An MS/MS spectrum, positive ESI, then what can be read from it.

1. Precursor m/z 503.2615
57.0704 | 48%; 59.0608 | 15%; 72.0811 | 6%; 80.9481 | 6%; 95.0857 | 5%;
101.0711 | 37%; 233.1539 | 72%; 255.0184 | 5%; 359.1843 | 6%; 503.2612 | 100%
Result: Likely formula C26H40O8 ([M+Na]+, ion C26H40NaO8+). This ion alone may not settle the call. Confidence 0.76. Elutes at 280 s.
Peak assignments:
57.0704 C4H9+
95.0857 C7H11+
233.1539 C15H21O2+
503.2612 C26H40NaO8+ (precursor)

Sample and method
Source given for the study: environmental samples
MS platform: Q Exactive
Preparation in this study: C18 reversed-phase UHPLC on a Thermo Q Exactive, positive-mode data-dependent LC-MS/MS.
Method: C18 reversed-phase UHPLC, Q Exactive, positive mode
Dataset: EMP 500 Metabolomics
Tags: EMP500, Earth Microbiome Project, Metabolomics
